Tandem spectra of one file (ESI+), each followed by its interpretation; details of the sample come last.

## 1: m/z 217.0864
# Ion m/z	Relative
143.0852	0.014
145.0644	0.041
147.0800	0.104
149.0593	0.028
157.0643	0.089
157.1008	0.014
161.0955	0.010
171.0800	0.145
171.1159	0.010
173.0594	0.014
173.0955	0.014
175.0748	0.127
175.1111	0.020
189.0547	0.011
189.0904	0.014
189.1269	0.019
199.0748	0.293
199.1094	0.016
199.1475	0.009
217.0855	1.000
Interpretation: Likely formula C13H12O3 ([M+H]+, ion C13H13O3+). (p = 0.86). RT = 309 s.
Fragment ions: m/z 143.0852 C11H11+; m/z 145.0644 C10H9O+; m/z 147.0800 C10H11O+; m/z 149.0593 C9H9O2+; m/z 157.0643 C11H9O+; m/z 171.0800 C12H11O+; m/z 173.0594 C11H9O2+; m/z 173.0955 C12H13O+; m/z 175.0748 C11H11O2+; m/z 189.0904 C12H13O2+; m/z 199.0748 C13H11O2+; m/z 217.0855 precursor

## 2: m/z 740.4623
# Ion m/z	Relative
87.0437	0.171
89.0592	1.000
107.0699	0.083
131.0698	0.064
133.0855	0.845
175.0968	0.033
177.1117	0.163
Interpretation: [M+NH4]+ of C32H66O17, probably HO-PEG16-OH, OCCOCCOCCOCCOCCOCCOCCOCCOCCOCCOCCOCCOCCOCCOCCOCCO. (p = 0.84). RT = 271 s.
Fragment ions: m/z 87.0437 C4H7O2+; m/z 89.0592 C4H9O2+ (piece *CCOCCO); m/z 107.0699 C4H11O3+ (piece *OCCOCCO); m/z 131.0698 C6H11O3+; m/z 133.0855 C6H13O3+ (piece *CCOCCOCCO); m/z 177.1117 C8H17O4+ (piece *CCOCCOCCOCCO)
Candidates for C32H66O17 [M+NH4]+, with the chance of each: HO-PEG16-OH, OCCOCCOCCOCCOCCOCCOCCOCCOCCOCCOCCOCCOCCOCCOCCOCCO 84%; none of these 16%

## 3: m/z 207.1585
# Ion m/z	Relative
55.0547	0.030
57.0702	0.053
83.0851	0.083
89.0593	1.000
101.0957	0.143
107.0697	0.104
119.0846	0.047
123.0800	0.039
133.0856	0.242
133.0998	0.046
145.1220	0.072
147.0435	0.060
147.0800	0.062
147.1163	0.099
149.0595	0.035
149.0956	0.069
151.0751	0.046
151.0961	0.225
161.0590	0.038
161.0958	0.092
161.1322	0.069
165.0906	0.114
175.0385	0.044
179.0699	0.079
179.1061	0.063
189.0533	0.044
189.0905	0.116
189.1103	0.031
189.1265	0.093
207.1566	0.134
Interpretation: Tentatively Triethylene glycol monobutyl ether, CCCCOCCOCCOCCO (C10H22O4, [M+H]+). (p = 0.64). RT = 288 s.
Fragment ions: m/z 57.0702 C4H9+; m/z 83.0851 C6H11+; m/z 89.0593 C4H9O2+; m/z 101.0957 C6H13O+; m/z 107.0697 C4H11O3+; m/z 119.0846 C9H11+; m/z 133.0856 C6H13O3+; m/z 145.1220 C8H17O2+; m/z 151.0961 C6H15O4+; m/z 207.1566 precursor
Candidates for C10H22O4 [M+H]+, with the chance of each: Triethylene glycol monobutyl ether, CCCCOCCOCCOCCO 64%; none of these 36%

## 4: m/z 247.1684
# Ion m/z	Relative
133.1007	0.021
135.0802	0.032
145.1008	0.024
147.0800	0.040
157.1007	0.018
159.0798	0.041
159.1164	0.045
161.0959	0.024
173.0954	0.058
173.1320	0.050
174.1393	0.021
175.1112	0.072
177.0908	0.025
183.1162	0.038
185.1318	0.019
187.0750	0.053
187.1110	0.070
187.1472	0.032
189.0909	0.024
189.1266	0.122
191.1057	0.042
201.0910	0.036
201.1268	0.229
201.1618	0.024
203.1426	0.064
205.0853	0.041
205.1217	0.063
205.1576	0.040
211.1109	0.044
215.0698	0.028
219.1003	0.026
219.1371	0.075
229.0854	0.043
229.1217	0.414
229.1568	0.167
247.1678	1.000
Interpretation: The ion is C16H23O2+. (p = 0.99). RT = 348 s.
Fragment ions: m/z 133.1007 C10H13+; m/z 135.0802 C9H11O+; m/z 145.1008 C11H13+; m/z 147.0800 C10H11O+; m/z 157.1007 C12H13+; m/z 159.0798 C11H11O+; m/z 159.1164 C12H15+; m/z 161.0959 C11H13O+; m/z 173.0954 C12H13O+; m/z 173.1320 C13H17+; m/z 175.1112 C12H15O+; m/z 177.0908 C11H13O2+; m/z 183.1162 C14H15+; m/z 185.1318 C14H17+; m/z 187.1110 C13H15O+; m/z 187.1472 C14H19+; m/z 189.0909 C12H13O2+; m/z 189.1266 C13H17O+; m/z 191.1057 C12H15O2+; m/z 201.1268 C14H17O+; m/z 203.1426 C14H19O+; m/z 205.1217 C13H17O2+; m/z 205.1576 C14H21O+; m/z 219.1371 C14H19O2+; m/z 247.1678 precursor

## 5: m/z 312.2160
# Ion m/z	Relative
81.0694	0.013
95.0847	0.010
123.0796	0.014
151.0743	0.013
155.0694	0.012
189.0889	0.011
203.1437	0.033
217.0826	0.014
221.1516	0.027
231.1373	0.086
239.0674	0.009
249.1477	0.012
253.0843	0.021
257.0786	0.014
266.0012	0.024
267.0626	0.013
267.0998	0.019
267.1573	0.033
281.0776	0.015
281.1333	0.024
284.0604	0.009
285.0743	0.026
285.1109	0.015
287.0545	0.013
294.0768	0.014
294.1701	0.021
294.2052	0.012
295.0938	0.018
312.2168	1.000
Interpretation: Tentative composition C17H30NO4+. RT = 311 s

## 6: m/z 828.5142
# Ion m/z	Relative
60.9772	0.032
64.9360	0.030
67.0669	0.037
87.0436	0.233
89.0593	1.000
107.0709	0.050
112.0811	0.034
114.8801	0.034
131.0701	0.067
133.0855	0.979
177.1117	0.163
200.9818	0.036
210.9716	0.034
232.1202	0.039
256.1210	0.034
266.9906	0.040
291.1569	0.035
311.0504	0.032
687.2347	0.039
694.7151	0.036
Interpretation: Tentatively OCCOCCOCCOCCOCCOCCOCCOCCOCCOCCOCCOCCOCCOCCOCCOCCOCCOCCO (C36H74O19, [M+NH4]+). (p = 0.68). RT = 284 s.
Fragment ions: m/z 87.0436 C4H7O2+; m/z 89.0593 C4H9O2+; m/z 107.0709 C4H11O3+; m/z 131.0701 C6H11O3+; m/z 133.0855 C6H13O3+; m/z 177.1117 C8H17O4+
Candidates for C36H74O19 [M+NH4]+, with the chance of each: OCCOCCOCCOCCOCCOCCOCCOCCOCCOCCOCCOCCOCCOCCOCCOCCOCCOCCO 68%; none of these 32%

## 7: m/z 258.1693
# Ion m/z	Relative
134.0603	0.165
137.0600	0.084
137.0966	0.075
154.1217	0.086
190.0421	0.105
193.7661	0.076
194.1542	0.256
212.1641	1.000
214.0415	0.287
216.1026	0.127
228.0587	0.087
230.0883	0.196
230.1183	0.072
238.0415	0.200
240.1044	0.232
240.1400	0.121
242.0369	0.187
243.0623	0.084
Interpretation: Likely formula C13H23NO4 ([M+H]+, ion C13H24NO4+). RT = 336 s

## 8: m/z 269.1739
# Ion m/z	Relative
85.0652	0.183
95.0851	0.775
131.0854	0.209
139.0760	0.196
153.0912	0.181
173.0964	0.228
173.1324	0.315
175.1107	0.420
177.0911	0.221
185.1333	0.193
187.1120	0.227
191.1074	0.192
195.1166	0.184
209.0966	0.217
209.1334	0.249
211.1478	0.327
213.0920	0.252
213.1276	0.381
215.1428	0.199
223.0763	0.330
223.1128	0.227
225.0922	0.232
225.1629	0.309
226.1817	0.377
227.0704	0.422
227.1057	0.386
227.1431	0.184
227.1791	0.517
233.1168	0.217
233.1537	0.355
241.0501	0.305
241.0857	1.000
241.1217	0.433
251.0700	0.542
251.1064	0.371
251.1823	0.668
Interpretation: Tentative composition C15H25O4+. This scan alone may not settle the call. RT = 358 s

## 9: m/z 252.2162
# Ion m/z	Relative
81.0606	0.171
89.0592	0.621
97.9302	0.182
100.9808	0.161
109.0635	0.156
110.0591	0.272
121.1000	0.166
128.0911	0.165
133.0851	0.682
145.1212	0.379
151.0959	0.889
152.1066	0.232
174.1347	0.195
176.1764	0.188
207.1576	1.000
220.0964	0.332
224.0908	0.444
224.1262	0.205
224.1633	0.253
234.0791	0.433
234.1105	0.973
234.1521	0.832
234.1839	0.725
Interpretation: Likely formula C12H26O4 ([M+NH4]+, ion C12H30NO4+). RT = 289 s

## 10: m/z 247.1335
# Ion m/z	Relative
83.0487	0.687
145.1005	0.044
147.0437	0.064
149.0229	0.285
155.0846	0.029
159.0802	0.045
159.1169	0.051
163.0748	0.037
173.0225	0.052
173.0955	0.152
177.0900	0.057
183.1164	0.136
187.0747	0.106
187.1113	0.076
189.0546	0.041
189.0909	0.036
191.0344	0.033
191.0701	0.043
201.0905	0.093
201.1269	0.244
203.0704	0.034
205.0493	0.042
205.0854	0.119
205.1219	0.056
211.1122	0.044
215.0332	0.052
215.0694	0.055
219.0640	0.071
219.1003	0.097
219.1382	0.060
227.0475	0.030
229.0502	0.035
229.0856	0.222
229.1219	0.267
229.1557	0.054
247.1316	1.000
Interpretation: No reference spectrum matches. No formula scored well. Neutral losses: H2O to 229.1219, C3H6 to 205.0854, CH2O2 to 201.1269, CH2O2 + H2O to 183.1164. By mass alone: 145.1005 C11H13+, 83.0487 C5H7O+. RT = 310 s

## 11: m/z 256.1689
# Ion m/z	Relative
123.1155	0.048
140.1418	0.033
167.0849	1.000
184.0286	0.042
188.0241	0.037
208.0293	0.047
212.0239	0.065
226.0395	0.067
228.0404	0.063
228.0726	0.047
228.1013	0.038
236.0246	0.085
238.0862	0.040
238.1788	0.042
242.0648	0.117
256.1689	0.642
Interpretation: The ion is C17H22NO+. This scan alone may not settle the call. (p = 0.98). RT = 332 s.
Fragment ions: m/z 123.1155 C9H15+; m/z 167.0849 C13H11+; m/z 256.1689 precursor

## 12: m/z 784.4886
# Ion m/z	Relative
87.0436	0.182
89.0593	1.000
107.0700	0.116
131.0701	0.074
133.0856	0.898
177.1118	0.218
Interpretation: [M+NH4]+ of C34H70O18, probably HO-PEG17-OH, OCCOCCOCCOCCOCCOCCOCCOCCOCCOCCOCCOCCOCCOCCOCCOCCOCCO. (p = 0.87). RT = 278 s.
Fragment ions: m/z 87.0436 C4H7O2+; m/z 89.0593 C4H9O2+ (piece *CCOCCO); m/z 107.0700 C4H11O3+ (piece *OCCOCCO); m/z 131.0701 C6H11O3+; m/z 133.0856 C6H13O3+ (piece *CCOCCOCCO); m/z 177.1118 C8H17O4+ (piece *CCOCCOCCOCCO)
Candidates for C34H70O18 [M+NH4]+, with the chance of each: HO-PEG17-OH, OCCOCCOCCOCCOCCOCCOCCOCCOCCOCCOCCOCCOCCOCCOCCOCCOCCO 87%; none of these 13%

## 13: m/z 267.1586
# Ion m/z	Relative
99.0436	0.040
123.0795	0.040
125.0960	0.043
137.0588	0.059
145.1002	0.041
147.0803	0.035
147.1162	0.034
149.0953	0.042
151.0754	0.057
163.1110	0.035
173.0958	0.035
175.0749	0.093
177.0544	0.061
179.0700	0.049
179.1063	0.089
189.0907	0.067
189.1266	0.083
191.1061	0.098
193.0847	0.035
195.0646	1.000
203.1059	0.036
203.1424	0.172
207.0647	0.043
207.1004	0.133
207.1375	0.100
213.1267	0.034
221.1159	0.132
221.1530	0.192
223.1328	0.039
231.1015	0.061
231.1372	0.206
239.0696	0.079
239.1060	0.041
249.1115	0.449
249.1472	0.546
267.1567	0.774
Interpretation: Likely formula C15H22O4 ([M+H]+, ion C15H23O4+). (p = 0.77). RT = 305 s.
Fragment ions: m/z 99.0436 C5H7O2+; m/z 123.0795 C8H11O+; m/z 125.0960 C8H13O+; m/z 137.0588 C8H9O2+; m/z 145.1002 C11H13+; m/z 149.0953 C10H13O+; m/z 151.0754 C9H11O2+; m/z 179.0700 C10H11O3+; m/z 179.1063 C11H15O2+; m/z 189.0907 C12H13O2+; m/z 189.1266 C13H17O+; m/z 191.1061 C12H15O2+; m/z 195.0646 C10H11O4+; m/z 203.1424 C14H19O+; m/z 207.1004 C12H15O3+; m/z 207.1375 C13H19O2+; m/z 221.1159 C13H17O3+; m/z 221.1530 C14H21O2+; m/z 231.1372 C15H19O2+; m/z 249.1472 C15H21O3+; m/z 267.1567 precursor
Candidates for C15H22O4 [M+H]+, with the chance of each: CC1=COC2OC3(C)CCC4C(C)CCC1C24OO3 21%; Deoxyartemisinin, CC1CCC2C(C)C(=O)OC3OC4(C)CCC1C32O4 3%; none of these 76%

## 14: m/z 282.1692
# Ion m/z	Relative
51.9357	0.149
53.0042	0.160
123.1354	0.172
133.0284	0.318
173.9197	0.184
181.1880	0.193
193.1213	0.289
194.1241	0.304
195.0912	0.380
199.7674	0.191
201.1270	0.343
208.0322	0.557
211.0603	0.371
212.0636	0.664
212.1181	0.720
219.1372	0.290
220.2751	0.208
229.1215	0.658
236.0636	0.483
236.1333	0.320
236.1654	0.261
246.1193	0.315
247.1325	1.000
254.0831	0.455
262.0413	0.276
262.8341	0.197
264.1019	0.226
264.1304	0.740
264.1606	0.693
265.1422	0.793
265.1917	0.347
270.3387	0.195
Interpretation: The ion is C15H24NO4+. RT = 310 s

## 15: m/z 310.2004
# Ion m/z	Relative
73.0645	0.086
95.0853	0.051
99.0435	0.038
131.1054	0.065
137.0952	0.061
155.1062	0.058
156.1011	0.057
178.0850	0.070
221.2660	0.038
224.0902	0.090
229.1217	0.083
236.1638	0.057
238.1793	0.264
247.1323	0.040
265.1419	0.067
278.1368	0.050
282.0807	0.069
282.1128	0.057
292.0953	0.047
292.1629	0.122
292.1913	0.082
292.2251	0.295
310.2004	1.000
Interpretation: Tentative composition C17H28NO4+. (p = 0.53). RT = 316 s.
Fragment ions: m/z 73.0645 C4H9O+; m/z 95.0853 C7H11+; m/z 99.0435 C5H7O2+; m/z 131.1054 C7H15O2+; m/z 137.0952 C9H13O+; m/z 155.1062 C9H15O2+; m/z 156.1011 C8H14NO2+; m/z 178.0850 C10H12NO2+; m/z 224.0902 C11H14NO4+; m/z 229.1217 C15H17O2+; m/z 236.1638 C14H22NO2+; m/z 238.1793 C14H24NO2+; m/z 247.1323 C15H19O3+; m/z 265.1419 C15H21O4+; m/z 310.2004 precursor

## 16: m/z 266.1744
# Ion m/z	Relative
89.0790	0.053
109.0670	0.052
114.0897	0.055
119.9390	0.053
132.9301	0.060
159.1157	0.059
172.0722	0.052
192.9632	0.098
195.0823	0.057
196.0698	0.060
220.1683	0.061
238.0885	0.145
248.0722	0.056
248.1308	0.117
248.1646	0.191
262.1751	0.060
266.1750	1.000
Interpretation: The ion is C15H24NO3+. RT = 372 s

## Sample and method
Source given for the study: environmental samples
MS platform: LTQ Orbitrap Elite
Latitude and longitude as deposited: 32.87 N, 117.25 W
Material: aerosol
Setting: coastal air
Method: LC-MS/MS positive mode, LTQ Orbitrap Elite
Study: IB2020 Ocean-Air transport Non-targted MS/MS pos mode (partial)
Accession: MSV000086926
